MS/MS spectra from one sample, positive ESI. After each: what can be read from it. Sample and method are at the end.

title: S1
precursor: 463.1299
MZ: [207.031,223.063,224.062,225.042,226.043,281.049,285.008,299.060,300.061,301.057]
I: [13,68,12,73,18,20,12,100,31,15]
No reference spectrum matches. No formula scored well. tR 496 s.

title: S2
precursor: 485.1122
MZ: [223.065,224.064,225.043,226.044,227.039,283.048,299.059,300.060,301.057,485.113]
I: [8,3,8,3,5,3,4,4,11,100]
Likely siloxane background ion. A better scan would help confirm this. Estimated probability 0.93. tR 497 s.

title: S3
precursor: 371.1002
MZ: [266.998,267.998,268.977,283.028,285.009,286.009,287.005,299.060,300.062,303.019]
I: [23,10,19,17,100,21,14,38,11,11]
Likely siloxane background ion. Estimated probability 0.95. tR 538 s.

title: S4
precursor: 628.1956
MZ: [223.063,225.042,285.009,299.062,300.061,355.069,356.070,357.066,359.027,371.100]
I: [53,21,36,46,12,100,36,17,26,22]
Likely siloxane background ion. Estimated probability 0.95. tR 571 s.

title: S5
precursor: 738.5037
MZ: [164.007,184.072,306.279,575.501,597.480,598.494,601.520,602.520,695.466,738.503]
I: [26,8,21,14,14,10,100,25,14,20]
Best ion formula, uncertain: C39H74NNaO8P+. Likely class: Glycerophospholipids. Estimated probability 0.86. tR 580 s.
Assigned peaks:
- 738.503 = precursor
- 695.466 = C37H69NaO8P+ (loss of C2H5N)
- 306.279 = C20H36NO+
- 164.007 = C6H5NaO4+•

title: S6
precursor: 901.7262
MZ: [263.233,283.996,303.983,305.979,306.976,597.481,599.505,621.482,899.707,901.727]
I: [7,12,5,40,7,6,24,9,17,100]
Best ion formula, uncertain: C59H97O6+. tR 594 s.

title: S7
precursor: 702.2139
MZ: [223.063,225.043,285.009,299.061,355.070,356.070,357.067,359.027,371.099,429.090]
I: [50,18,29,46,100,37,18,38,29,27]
Likely siloxane background ion. Estimated probability 0.95. tR 601 s.

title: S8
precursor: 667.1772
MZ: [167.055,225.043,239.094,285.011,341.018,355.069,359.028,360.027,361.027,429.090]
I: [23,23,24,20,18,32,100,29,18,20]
Likely siloxane background ion. Estimated probability 0.95. tR 601 s.

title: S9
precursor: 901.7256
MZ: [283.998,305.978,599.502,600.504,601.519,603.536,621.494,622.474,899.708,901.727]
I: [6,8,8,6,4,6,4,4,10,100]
Best ion formula, uncertain: C57H98NaO6+. tR 618 s.

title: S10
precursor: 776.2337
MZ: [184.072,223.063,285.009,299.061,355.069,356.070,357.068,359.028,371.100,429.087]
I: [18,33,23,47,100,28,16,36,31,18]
Likely siloxane background ion. Estimated probability 0.95. tR 630 s.

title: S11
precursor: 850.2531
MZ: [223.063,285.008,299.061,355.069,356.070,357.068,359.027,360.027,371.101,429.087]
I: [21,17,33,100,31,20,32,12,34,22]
Likely siloxane background ion. Estimated probability 0.95. tR 657 s.

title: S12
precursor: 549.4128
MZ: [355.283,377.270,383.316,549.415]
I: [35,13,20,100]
Best ion formula, uncertain: C31H58NaO6+. tR 670 s.
Assigned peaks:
- 549.415 = precursor
- 383.316 = C23H43O4+

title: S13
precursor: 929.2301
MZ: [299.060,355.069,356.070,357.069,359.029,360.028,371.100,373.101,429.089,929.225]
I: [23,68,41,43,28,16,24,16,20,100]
Likely siloxane background ion. Estimated probability 0.95. tR 683 s.

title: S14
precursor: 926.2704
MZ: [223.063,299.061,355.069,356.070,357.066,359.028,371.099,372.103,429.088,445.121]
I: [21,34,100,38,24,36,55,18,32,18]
Likely siloxane background ion. Estimated probability 0.95. tR 684 s.

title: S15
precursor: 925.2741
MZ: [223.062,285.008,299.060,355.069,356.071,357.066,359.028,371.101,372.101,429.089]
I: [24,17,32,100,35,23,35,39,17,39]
Likely siloxane background ion. Estimated probability 0.95. tR 685 s.

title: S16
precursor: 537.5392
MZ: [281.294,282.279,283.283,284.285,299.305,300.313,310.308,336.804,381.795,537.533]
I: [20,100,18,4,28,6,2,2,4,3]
Tentatively N-[2-(hexadecanoylamino)ethyl]hexadecanamide, CCCCCCCCCCCCCCCC(=O)NCCNC(=O)CCCCCCCCCCCCCCC or a related isomer (C34H68N2O2, [M+H]+). Likely class: Fatty Acyls. Estimated probability 0.68. tR 714 s.
Assigned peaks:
- 537.533 = precursor
- 299.305 = C18H39N2O+
- 282.279 = C18H36NO+
- 281.294 = C18H37N2+
Ranked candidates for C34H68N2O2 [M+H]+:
- N-[2-(hexadecanoylamino)ethyl]hexadecanamide, CCCCCCCCCCCCCCCC(=O)NCCNC(=O)CCCCCCCCCCCCCCC, p=68%
- not listed, p=32%

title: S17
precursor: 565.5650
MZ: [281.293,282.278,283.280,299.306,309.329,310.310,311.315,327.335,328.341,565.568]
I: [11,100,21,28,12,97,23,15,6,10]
Best ion formula, uncertain: C36H73N2O2+. This spectrum alone may not be enough to confirm it. Estimated probability 0.75. tR 783 s.
Assigned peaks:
- 565.568 = precursor
- 310.310 = C20H40NO+
- 299.306 = C18H39N2O+
- 282.278 = C18H36NO+
Ranked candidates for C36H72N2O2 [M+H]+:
- N-[2-(hexadecanoylamino)ethyl]octadecanamide, CCCCCCCCCCCCCCCCCC(=O)NCCNC(=O)CCCCCCCCCCCCCCC, p=10%
- CCCCCCCCCCCCCCCC(=O)NCCN(CC)C(=O)CCCCCCCCCCCCCCC (in silico), p=4%
- not listed, p=86%

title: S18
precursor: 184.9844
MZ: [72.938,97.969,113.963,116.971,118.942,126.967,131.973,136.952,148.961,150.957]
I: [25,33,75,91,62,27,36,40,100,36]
Likely inorganic or metal-containing ion. Estimated probability 0.80. tR 797 s.

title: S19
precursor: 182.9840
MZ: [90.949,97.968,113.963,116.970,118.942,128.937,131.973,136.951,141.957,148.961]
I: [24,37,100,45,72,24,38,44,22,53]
Likely inorganic or metal-containing ion. Estimated probability 0.80. tR 802 s.

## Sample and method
MS platform: maXis
This injection: method: C18 RP-UHPLC, positive polarity, maXis Impact; run type: blank
Data set: GFOP - Food - Plate18 fermentedLQ
Keywords: Global FoodOmics, GFOP, food, fermented, liquid, beverage
MassIVE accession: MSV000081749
